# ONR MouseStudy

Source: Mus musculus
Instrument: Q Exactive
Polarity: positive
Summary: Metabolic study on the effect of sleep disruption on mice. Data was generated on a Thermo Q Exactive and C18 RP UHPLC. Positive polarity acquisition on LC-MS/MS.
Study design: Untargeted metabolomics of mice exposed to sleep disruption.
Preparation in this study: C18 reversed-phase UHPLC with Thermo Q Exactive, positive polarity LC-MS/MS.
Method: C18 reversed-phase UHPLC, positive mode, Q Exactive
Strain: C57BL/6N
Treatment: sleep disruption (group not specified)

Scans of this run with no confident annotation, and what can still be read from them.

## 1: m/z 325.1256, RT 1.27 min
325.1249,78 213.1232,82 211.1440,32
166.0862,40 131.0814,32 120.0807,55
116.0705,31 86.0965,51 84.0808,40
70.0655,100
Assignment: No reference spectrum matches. Formula candidates: C12H17N6O5+, score 0.25. Fragments with one fitting formula: 131.0814 C5H11N2O2+, 120.0807 C8H10N+, 116.0705 C5H10NO2+, 86.0965 C5H12N+, 84.0808 C5H10N+, 70.0655 C4H8N+. Commonly read as 120.0807 (phenylalanine immonium), 86.0965 (leucine or isoleucine immonium), 84.0808 (lysine or pipecolate immonium), though other structures fit.

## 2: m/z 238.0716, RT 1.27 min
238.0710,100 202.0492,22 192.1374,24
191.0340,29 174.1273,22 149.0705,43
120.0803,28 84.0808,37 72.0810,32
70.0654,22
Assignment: Ion formula probably C11H12NO5+.

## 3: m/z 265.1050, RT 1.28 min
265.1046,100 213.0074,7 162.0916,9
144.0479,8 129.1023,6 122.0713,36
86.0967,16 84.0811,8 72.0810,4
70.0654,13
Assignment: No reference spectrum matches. No formula scored well. Fragments with one fitting formula: 86.0967 C5H12N+, 84.0811 C5H10N+, 72.0810 C4H10N+, 70.0654 C4H8N+. Commonly read as 86.0967 (leucine or isoleucine immonium), 84.0811 (lysine or pipecolate immonium), 70.0654 (proline immonium), though other structures fit.

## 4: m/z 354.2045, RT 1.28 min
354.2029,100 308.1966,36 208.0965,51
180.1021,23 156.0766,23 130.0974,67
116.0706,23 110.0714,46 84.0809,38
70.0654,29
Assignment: Likely formula C17H27N3O5 ([M+H]+, ion C17H28N3O5+). Confidence 0.71.
Assigned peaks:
354.2029 = C17H28N3O5+ precursor
308.1966 = C16H26N3O3+
208.0965 = C11H14NO3+
180.1021 = C10H14NO2+
156.0766 = C6H10N3O2+
130.0974 = C5H12N3O+
116.0706 = C5H10NO2+
110.0714 = C5H8N3+
84.0809 = C5H10N+
70.0654 = C4H8N+

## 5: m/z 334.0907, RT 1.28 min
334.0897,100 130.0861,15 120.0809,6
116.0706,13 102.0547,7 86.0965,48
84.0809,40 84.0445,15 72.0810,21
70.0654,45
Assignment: Likely formula C14H17NO7 ([M+Na]+, ion C14H17NNaO7+). Another ion of the same compound would help confirm this. Confidence 0.72.
Assigned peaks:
334.0897 = C14H17NNaO7+ precursor
130.0861 = C6H12NO2+
120.0809 = C8H10N+
116.0706 = C5H10NO2+
102.0547 = C4H8NO2+
86.0965 = C5H12N+
84.0809 = C5H10N+
84.0445 = C4H6NO+
72.0810 = C4H10N+
70.0654 = C4H8N+

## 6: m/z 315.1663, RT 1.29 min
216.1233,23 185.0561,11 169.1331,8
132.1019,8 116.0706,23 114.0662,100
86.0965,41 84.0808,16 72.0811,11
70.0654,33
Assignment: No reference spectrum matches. Formula candidates: C13H23N4O5+, score 0.80. Top candidate: [M+H]+ of C13H22N4O5. Under C13H23N4O5+: peaks explained: 216.1233 C10H18NO4+, 185.0561 C7H9N2O4+, 169.1331 C9H17N2O+, 132.1019 C6H14NO2+, 114.0662 C4H8N3O+, 86.0965 C5H12N+, 84.0808 C5H10N+, 72.0811 C4H10N+, 70.0654 C4H8N+.

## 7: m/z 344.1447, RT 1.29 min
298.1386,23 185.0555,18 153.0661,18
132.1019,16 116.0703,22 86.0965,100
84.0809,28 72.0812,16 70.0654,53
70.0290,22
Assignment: Ion formula probably C14H22N3O7+. Another ion of the same compound would help confirm this. Confidence 0.56.
Assigned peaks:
298.1386 = C13H20N3O5+
185.0555 = C7H9N2O4+
153.0661 = C7H9N2O2+
132.1019 = C6H14NO2+
116.0703 = C5H10NO2+
86.0965 = C5H12N+
84.0809 = C5H10N+
72.0812 = C4H10N+
70.0654 = C4H8N+
70.0290 = C3H4NO+

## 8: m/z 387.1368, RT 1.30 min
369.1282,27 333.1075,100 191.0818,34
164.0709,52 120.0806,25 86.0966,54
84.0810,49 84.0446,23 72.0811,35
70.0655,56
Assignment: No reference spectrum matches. Formula candidates: C20H23N2O4S+, score 0.74; C14H24N2NaO9+, score 0.12. Top candidate: [M+H]+ of C20H22N2O4S. Under C20H23N2O4S+: assigned ions: 369.1282 C20H21N2O3S+, 333.1075 C20H17N2OS+, 191.0818 C10H11N2O2+, 164.0709 C9H10NO2+, 120.0806 C8H10N+, 86.0966 C5H12N+, 84.0810 C5H10N+, 84.0446 C4H6NO+, 72.0811 C4H10N+, 70.0655 C4H8N+.

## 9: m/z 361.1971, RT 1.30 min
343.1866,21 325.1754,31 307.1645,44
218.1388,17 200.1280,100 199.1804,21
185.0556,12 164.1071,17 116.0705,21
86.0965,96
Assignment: Likely formula C16H28N2O7 ([M+H]+, ion C16H29N2O7+). Confidence 0.89.
Assigned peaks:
343.1866 = C16H27N2O6+
325.1754 = C16H25N2O5+
307.1645 = C16H23N2O4+
218.1388 = C10H20NO4+
200.1280 = C10H18NO3+
199.1804 = C11H23N2O+
185.0556 = C7H9N2O4+
164.1071 = C10H14NO+
116.0705 = C5H10NO2+
86.0965 = C5H12N+

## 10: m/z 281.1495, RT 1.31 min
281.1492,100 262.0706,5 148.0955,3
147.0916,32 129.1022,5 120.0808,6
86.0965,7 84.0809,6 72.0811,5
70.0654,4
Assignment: Ion formula probably C14H21N2O4+. Confidence 0.82.
Assigned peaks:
281.1492 = C14H21N2O4+ precursor
147.0916 = C9H11N2+
129.1022 = C6H13N2O+
120.0808 = C8H10N+
86.0965 = C5H12N+
84.0809 = C5H10N+
72.0811 = C4H10N+
70.0654 = C4H8N+

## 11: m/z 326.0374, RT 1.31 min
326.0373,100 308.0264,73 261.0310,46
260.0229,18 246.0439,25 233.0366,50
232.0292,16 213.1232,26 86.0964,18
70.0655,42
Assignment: Likely Urothion, CSc1c(C(O)CO)sc2nc3nc(N)[nH]c(=O)c3nc12 (C11H11N5O3S2, [M+H]+). Confidence 0.76.
Chance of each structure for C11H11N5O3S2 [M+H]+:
Urothion, CSc1c(C(O)CO)sc2nc3nc(N)[nH]c(=O)c3nc12: 76%
none of these: 24%
Assigned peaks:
326.0373 = C11H12N5O3S2+ precursor
308.0264 = C11H10N5O2S2+
261.0310 = C10H7N5O2S+•
260.0229 = C10H6N5O2S+
246.0439 = C10H8N5OS+
232.0292 = C9H6N5OS+
70.0655 = C4H8N+

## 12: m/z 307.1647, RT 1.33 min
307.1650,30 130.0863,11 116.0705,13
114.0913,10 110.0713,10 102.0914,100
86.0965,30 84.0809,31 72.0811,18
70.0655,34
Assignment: Ion formula probably C14H24N2NaO4+. Another ion of the same compound would help confirm this. Confidence 0.62.
Assigned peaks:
307.1650 = C14H24N2NaO4+ precursor
130.0863 = C6H12NO2+
116.0705 = C5H10NO2+
114.0913 = C6H12NO+
102.0914 = C5H12NO+
86.0965 = C5H12N+
84.0809 = C5H10N+
72.0811 = C4H10N+
70.0655 = C4H8N+

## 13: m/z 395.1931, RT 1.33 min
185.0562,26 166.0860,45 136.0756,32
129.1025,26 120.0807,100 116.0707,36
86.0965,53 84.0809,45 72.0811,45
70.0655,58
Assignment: Tentatively Asn-Tyr-Val, CC(C)C(NC(=O)C(Cc1ccc(O)cc1)NC(=O)C(N)CC(N)=O)C(=O)O or a related isomer (C18H26N4O6, [M+H]+). A better scan would help confirm this. Confidence 0.53.
Chance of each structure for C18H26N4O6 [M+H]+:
Asn-Tyr-Val, CC(C)C(NC(=O)C(Cc1ccc(O)cc1)NC(=O)C(N)CC(N)=O)C(=O)O: 53%
Tyr-Asn-Val, CC(C)C(NC(=O)C(CC(N)=O)NC(=O)C(N)Cc1ccc(O)cc1)C(=O)O: 3%
none of these: 44%
Assigned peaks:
185.0562 = C7H9N2O4+
166.0860 = C9H12NO2+
136.0756 = C8H10NO+
129.1025 = C6H13N2O+
120.0807 = C8H10N+
116.0707 = C5H10NO2+
86.0965 = C5H12N+
84.0809 = C5H10N+
72.0811 = C4H10N+
70.0655 = C4H8N+

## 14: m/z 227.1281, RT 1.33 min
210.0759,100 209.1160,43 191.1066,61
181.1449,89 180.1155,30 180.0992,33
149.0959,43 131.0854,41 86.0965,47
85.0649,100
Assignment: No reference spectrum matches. No formula scored well. Losses from the precursor: 2 H2O to 191.1066. Fragments with one fitting formula: 86.0965 C5H12N+, 85.0649 C5H9O+. Commonly read as 86.0965 (leucine or isoleucine immonium), though other structures fit.

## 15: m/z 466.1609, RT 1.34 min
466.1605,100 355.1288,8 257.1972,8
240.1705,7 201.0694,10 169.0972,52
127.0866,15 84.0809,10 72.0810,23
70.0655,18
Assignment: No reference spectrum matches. Formula candidates: C24H24N3O7+, score 0.63. Top candidate: [M+H]+ of C24H23N3O7. Under C24H24N3O7+: peaks explained: 355.1288 C19H19N2O5+, 201.0694 C16H9+, 169.0972 C8H13N2O2+, 127.0866 C6H11N2O+, 84.0809 C5H10N+, 72.0810 C4H10N+, 70.0655 C4H8N+.
